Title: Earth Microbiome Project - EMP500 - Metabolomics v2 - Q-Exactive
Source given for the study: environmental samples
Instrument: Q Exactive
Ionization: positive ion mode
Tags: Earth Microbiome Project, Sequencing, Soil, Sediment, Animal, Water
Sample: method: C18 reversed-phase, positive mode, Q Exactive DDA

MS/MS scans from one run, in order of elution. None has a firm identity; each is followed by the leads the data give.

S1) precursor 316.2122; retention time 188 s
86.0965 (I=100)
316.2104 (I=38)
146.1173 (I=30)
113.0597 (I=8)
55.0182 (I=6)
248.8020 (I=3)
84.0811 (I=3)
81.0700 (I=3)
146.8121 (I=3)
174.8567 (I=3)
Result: Ion C16H30NO5+, likely [M+H]+ of C16H29NO5; structure open. This scan alone may not settle the call.
Assigned peaks: 55.0182 = C3H3O+; 86.0965 = C5H12N+; 113.0597 = C6H9O2+; 146.1173 = C7H16NO2+; 316.2104 = precursor
Possible structures for C16H29NO5 [M+H]+ (probability): CC(C)CC(NC(=O)CCCCCCCCC(=O)O)C(=O)O (in silico) 0.08; CCC(C)C(NC(=O)CCCCCCCCC(=O)O)C(=O)O (in silico) 0.04; none of these 0.88

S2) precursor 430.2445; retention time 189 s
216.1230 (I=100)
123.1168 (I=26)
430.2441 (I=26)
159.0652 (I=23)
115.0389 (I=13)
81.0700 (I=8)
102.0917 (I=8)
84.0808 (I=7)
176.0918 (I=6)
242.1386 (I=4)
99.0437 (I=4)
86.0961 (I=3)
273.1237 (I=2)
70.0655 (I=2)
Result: [M+H]+ of C21H35NO8, probably COC(=O)CCC(=O)OCCN1C(C)(C)CC(OC(=O)CCC(=O)OC)CC1(C)C. Class: Carboxylic acids and derivatives.
Assigned peaks: 81.0700 = C6H9+; 84.0808 = C5H10N+ tetrahydropyridinium (piperidine type); 102.0917 = C5H12NO+; 115.0389 = C5H7O3+ (piece *C(=O)CCC(=O)OC); 123.1168 = C9H15+; 159.0652 = C7H11O4+ (piece *CCOC(=O)CCC(=O)OC); 176.0918 = C7H14NO4+; 216.1230 = C10H18NO4+; 242.1386 = C12H20NO4+; 430.2441 = precursor
Possible structures for C21H35NO8 [M+H]+ (probability): COC(=O)CCC(=O)OCCN1C(C)(C)CC(OC(=O)CCC(=O)OC)CC1(C)C 0.77; none of these 0.23

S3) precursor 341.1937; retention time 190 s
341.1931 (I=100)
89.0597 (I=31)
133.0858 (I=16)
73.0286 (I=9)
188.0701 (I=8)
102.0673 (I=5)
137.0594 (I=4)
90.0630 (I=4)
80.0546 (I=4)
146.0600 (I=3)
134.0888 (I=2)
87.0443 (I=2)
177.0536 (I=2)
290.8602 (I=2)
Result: Tentative composition C16H30NaO6+. This scan alone may not settle the call.
Assigned peaks: 73.0286 = C3H5O2+; 87.0443 = C4H7O2+; 89.0597 = C4H9O2+; 133.0858 = C6H13O3+; 137.0594 = C8H9O2+; 341.1931 = precursor

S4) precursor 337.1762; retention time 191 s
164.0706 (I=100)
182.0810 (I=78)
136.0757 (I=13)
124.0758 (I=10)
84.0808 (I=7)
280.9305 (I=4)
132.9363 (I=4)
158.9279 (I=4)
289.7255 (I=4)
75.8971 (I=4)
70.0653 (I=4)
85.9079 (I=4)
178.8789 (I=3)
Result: Ion C17H25N2O5+, likely [M+H]+ of C17H24N2O5; structure open. This scan alone may not settle the call.
Assigned peaks: 84.0808 = C5H10N+; 124.0758 = C7H10NO+; 136.0757 = C8H10NO+; 164.0706 = C9H10NO2+; 182.0810 = C9H12NO3+

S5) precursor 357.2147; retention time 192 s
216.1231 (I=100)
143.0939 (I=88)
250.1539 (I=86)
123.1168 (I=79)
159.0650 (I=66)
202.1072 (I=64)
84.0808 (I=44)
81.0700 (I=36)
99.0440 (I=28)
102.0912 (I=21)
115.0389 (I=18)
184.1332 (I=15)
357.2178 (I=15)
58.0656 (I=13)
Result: Fragments with one fitting formula: 123.1168 C9H15+, 115.0389 C5H7O3+, 102.0912 C5H12NO+, 99.0440 C5H7O2+, 84.0808 C5H10N+, 81.0700 C6H9+, 58.0656 C3H8N+. Possible markers: 84.0808 (lysine or pipecolate immonium).

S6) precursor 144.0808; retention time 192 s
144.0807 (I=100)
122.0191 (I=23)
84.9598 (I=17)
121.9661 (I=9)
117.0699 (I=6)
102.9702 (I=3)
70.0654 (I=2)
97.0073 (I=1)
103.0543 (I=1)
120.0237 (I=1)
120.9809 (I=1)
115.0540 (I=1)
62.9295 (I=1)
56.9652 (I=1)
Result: The ion is C10H10N+. Another ion of the same compound would help confirm this.

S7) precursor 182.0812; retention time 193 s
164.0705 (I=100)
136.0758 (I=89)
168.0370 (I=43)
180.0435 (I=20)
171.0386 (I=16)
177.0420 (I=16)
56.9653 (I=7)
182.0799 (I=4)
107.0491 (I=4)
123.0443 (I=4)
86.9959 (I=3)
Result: Ion C9H12NO3+, likely [M+H]+ of C9H11NO3; structure open.
Assigned peaks: 107.0491 = C7H7O+ (loss of C2H5NO2); 136.0758 = C8H10NO+ (loss of CH2O2); 164.0705 = C9H10NO2+ (loss of H2O); 182.0799 = precursor
Possible structures for C9H11NO3 [M+H]+ (probability): Tyrosine, NC(Cc1ccc(O)cc1)C(=O)O 0.13; none of these 0.87

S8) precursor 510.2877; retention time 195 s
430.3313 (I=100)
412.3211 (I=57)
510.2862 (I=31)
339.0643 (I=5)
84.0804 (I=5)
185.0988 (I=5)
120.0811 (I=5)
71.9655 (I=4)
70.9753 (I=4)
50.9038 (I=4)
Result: Tentative composition C27H44NO6S+.
Assigned peaks: 84.0804 = C5H10N+; 120.0811 = C8H10N+; 185.0988 = C10H17OS+; 412.3211 = C27H42NO2+ (loss of H2O4S); 430.3313 = C27H44NO3+ (loss of SO3); 510.2862 = precursor

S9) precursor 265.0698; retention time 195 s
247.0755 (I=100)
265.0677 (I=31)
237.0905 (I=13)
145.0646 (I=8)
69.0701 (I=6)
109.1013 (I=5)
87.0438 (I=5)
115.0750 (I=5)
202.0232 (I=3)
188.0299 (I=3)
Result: Fragments with one fitting formula: 109.1013 C8H13+, 69.0701 C5H9+.

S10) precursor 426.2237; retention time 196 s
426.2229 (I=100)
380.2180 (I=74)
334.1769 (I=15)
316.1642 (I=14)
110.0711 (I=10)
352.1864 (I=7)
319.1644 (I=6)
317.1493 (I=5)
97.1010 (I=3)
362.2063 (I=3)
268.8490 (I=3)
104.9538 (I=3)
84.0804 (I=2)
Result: Ranked ion formulas (unconfirmed): C20H32N3O7+ (score 0.72, explains 80%). Top candidate: [M+H]+ of C20H31N3O7. Assuming C20H32N3O7+: fragment formulas: 380.2180 C19H30N3O5+, 352.1864 C17H26N3O5+, 334.1769 C17H24N3O4+, 319.1644 C17H23N2O4+, 317.1493 C17H21N2O4+, 110.0711 C5H8N3+, 97.1010 C7H13+. Losses from the precursor: CH2O2 to 380.2180.

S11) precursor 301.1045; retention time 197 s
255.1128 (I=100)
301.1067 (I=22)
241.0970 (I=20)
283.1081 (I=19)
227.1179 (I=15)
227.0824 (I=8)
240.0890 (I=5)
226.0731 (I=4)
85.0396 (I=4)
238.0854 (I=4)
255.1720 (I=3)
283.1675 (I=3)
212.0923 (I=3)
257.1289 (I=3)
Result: The ion is C15H18NaO5+. Another ion of the same compound would help confirm this. Some main peaks are unassigned, so the spectrum may be mixed.

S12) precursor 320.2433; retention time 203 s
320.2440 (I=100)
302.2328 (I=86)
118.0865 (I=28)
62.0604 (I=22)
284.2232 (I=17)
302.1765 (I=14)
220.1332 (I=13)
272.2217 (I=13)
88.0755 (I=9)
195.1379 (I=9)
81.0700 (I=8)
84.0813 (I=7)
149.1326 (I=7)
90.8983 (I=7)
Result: Ion C16H34NO5+, likely [M+H]+ of C16H33NO5; structure open.
Assigned peaks: 62.0604 = C2H8NO+; 81.0700 = C6H9+; 84.0813 = C5H10N+; 88.0755 = C4H10NO+; 118.0865 = C5H12NO2+; 149.1326 = C11H17+; 272.2217 = C15H30NO3+ (loss of CH4O2); 302.2328 = C16H32NO4+ (loss of H2O); 320.2440 = precursor

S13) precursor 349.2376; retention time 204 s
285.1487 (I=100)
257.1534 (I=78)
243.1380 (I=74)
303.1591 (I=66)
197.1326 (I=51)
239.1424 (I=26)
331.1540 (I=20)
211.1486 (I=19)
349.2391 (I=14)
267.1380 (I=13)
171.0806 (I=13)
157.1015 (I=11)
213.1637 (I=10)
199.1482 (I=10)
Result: The ion is C21H33O4+. This scan alone may not settle the call. Some main peaks are unassigned, so the spectrum may be mixed.

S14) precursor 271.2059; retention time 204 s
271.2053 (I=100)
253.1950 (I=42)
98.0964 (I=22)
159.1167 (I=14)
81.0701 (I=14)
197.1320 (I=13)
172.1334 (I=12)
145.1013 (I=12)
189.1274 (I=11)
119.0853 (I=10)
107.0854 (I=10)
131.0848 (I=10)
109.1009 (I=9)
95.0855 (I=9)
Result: Losses from the precursor: H2O to 253.1950. Fragments with one fitting formula: 159.1167 C12H15+, 145.1013 C11H13+, 119.0853 C9H11+, 109.1009 C8H13+, 107.0854 C8H11+, 95.0855 C7H11+, 81.0701 C6H9+.

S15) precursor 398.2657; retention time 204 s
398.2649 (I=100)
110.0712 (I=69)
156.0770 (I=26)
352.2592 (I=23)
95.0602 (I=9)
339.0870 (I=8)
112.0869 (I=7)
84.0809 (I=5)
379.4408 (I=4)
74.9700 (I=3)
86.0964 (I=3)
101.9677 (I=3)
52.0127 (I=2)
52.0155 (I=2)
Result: Tentative composition C20H36N3O5+. Class: Carboxylic acids and derivatives.
Assigned peaks: 84.0809 = C5H10N+; 86.0964 = C5H12N+; 95.0602 = C5H7N2+; 110.0712 = C5H8N3+; 112.0869 = C5H10N3+; 156.0770 = C6H10N3O2+; 352.2592 = C19H34N3O3+ (loss of CH2O2); 398.2649 = precursor

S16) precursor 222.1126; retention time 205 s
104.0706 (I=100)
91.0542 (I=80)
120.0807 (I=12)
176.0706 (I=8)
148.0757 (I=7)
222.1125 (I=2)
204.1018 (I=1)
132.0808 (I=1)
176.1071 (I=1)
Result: [M+H]+ of C12H15NO3, probably ethyl 2-[(2-phenylacetyl)amino]acetate, CCOC(=O)CNC(=O)Cc1ccccc1.
Assigned peaks: 91.0542 = C7H7+ benzyl/tropylium; 104.0706 = C4H10NO2+ (piece *NCC(=O)OCC); 120.0807 = C8H10N+; 148.0757 = C9H10NO+ (piece *CNC(=O)Cc1ccccc1); 176.0706 = C10H10NO2+ (loss of C2H6O); 222.1125 = precursor
Possible structures for C12H15NO3 [M+H]+ (probability): ethyl 2-[(2-phenylacetyl)amino]acetate, CCOC(=O)CNC(=O)Cc1ccccc1 0.72; none of these 0.28

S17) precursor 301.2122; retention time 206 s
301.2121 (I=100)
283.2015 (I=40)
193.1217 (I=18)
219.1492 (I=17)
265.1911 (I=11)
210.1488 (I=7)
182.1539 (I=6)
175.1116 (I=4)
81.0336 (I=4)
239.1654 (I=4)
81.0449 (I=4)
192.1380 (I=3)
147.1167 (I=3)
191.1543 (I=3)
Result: Tentative composition C15H29N2O4+. Class: Carboxylic acids and derivatives. This scan alone may not settle the call.
Assigned peaks: 81.0336 = C5H5O+; 81.0449 = C4H5N2+; 147.1167 = C11H15+; 175.1116 = C12H15O+; 182.1539 = C11H20NO+; 191.1543 = C12H19N2+; 192.1380 = C12H18NO+; 193.1217 = C12H17O2+; 210.1488 = C12H20NO2+ (loss of C3H9NO2); 219.1492 = C13H19N2O+ (loss of C2H10O3); 265.1911 = C15H25N2O2+ (loss of 2 H2O); 283.2015 = C15H27N2O3+ (loss of H2O); 301.2121 = precursor
Possible structures for C15H28N2O4 [M+H]+ (probability): 6-amino-2-(9-oxononanoylamino)hexanoic acid, NCCCCC(NC(=O)CCCCCCCC=O)C(=O)O 0.12; 6-amino-2-(8-oxononanoylamino)hexanoic acid, CC(=O)CCCCCCC(=O)NC(CCCCN)C(=O)O 0.07; none of these 0.81

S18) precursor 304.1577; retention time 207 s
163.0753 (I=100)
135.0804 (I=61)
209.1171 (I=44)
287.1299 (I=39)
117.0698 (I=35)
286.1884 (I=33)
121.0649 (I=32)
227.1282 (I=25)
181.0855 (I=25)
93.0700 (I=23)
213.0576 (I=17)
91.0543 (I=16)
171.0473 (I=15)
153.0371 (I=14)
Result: Tentative composition C14H26NO4S+.
Assigned peaks: 91.0543 = C7H7+; 93.0700 = C7H9+; 117.0698 = C9H9+; 121.0649 = C8H9O+; 135.0804 = C9H11O+; 153.0371 = C8H9OS+; 163.0753 = C10H11O2+; 171.0473 = C8H11O2S+; 181.0855 = C10H13O3+; 209.1171 = C12H17O3+ (loss of C2H9NOS); 227.1282 = C12H19O4+ (loss of C2H7NS)

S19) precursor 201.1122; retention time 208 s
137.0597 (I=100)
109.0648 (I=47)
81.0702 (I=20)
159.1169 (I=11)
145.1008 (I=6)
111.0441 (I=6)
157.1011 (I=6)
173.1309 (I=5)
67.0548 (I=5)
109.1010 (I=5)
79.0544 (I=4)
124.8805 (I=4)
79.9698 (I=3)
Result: Ion C10H17O4+, likely [M+H]+ of C10H16O4; structure open.
Assigned peaks: 67.0548 = C5H7+; 79.0544 = C6H7+; 81.0702 = C6H9+; 109.0648 = C7H9O+ (loss of C3H8O3); 109.1010 = C8H13+ (loss of C2H4O4); 111.0441 = C6H7O2+ (loss of C4H10O2); 137.0597 = C8H9O2+ (loss of C2H8O2)

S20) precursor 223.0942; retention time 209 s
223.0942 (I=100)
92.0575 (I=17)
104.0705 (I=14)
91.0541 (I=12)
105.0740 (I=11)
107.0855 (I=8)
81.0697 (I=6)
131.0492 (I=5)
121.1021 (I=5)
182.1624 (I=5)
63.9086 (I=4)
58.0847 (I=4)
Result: The ion is C10H16NaO4+. Another ion of the same compound would help confirm this.

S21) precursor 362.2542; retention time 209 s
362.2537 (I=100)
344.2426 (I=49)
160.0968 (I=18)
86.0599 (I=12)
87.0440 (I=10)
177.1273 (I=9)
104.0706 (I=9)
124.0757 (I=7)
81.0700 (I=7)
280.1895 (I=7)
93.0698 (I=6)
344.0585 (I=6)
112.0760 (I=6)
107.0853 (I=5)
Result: Tentative composition C18H36NO6+. This scan alone may not settle the call.
Assigned peaks: 81.0700 = C6H9+; 86.0599 = C4H8NO+; 87.0440 = C4H7O2+; 93.0698 = C7H9+; 104.0706 = C4H10NO2+; 107.0853 = C8H11+; 112.0760 = C6H10NO+; 124.0757 = C7H10NO+; 160.0968 = C7H14NO3+; 177.1273 = C12H17O+; 344.2426 = C18H34NO5+ (loss of H2O); 362.2537 = precursor

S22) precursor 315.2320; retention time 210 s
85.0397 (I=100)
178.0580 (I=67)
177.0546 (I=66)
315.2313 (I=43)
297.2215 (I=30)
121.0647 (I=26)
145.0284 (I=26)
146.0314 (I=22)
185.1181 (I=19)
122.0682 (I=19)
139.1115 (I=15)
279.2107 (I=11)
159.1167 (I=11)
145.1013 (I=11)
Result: The ion is C21H31O2+. This scan alone may not settle the call. Some main peaks are unassigned, so the spectrum may be mixed.

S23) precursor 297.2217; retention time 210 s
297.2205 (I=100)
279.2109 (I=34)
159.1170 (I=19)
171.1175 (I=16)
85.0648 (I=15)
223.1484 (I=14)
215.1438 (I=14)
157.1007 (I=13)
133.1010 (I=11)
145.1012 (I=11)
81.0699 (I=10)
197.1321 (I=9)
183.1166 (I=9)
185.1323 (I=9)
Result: Losses from the precursor: H2O to 279.2109. Fragments with one fitting formula: 159.1170 C12H15+, 157.1007 C12H13+, 145.1012 C11H13+, 133.1010 C10H13+, 85.0648 C5H9O+, 81.0699 C6H9+.

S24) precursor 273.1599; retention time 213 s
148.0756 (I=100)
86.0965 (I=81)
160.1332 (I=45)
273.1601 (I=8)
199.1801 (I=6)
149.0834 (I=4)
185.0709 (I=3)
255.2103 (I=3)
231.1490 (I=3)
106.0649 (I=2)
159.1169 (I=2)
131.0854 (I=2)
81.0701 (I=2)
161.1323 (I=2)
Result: Tentative composition C16H21N2O2+. This scan alone may not settle the call.
Assigned peaks: 86.0965 = C5H12N+; 148.0756 = C9H10NO+; 273.1601 = precursor

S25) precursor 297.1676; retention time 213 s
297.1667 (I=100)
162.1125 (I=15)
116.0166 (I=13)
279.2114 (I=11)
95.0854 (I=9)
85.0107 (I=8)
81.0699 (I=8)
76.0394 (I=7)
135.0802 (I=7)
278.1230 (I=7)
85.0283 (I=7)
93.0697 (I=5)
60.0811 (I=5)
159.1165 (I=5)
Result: Fragments with one fitting formula: 162.1125 C7H16NO3+, 159.1165 C12H15+, 135.0802 C9H11O+, 95.0854 C7H11+, 93.0697 C7H9+, 85.0283 C4H5O2+, 81.0699 C6H9+, 76.0394 C2H6NO2+, 60.0811 C3H10N+. Possible markers: 85.0283 (the acylcarnitine marker).

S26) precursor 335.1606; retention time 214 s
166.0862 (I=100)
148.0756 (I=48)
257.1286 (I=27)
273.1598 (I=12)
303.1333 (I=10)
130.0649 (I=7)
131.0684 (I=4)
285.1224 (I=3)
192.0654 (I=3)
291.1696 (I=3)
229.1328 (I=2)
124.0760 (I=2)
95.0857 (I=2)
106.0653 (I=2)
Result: Tentative composition C17H23N2O5+. Another ion of the same compound would help confirm this.
Assigned peaks: 130.0649 = C9H8N+; 148.0756 = C9H10NO+; 166.0862 = C9H12NO2+; 257.1286 = C15H17N2O2+ (loss of C2H6O3); 273.1598 = C16H21N2O2+ (loss of CH2O3); 303.1333 = C16H19N2O4+ (loss of CH4O)

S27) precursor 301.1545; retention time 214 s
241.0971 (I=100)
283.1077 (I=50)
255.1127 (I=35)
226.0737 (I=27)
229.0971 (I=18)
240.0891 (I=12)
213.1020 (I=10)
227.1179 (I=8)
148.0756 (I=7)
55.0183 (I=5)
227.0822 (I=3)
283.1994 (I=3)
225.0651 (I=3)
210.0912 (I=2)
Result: Tentative composition C17H21N2O3+.
Assigned peaks: 55.0183 = C3H3O+; 148.0756 = C9H10NO+; 213.1020 = C13H13N2O+ (loss of C4H8O2); 226.0737 = C13H10N2O2+•; 227.1179 = C14H15N2O+ (loss of C3H6O2); 229.0971 = C13H13N2O2+ (loss of C4H8O); 240.0891 = C14H12N2O2+•; 241.0971 = C14H13N2O2+ (loss of C3H8O); 255.1127 = C15H15N2O2+ (loss of C2H6O)

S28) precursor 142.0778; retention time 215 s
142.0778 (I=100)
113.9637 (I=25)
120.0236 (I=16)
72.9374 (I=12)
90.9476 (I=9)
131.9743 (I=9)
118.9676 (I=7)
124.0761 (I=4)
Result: Reads as inorganic or metal-containing ion.

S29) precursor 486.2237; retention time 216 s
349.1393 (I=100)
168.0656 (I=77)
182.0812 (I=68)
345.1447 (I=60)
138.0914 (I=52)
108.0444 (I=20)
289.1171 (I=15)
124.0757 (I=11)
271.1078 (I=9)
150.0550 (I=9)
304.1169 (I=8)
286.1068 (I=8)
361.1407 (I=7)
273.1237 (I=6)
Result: Ranked ion formulas (unconfirmed): C25H32N3O7+ (score 0.17, explains 92%). Fragments with one fitting formula: 168.0656 C8H10NO3+, 138.0914 C8H12NO+, 124.0757 C7H10NO+, 108.0444 C6H6NO+.
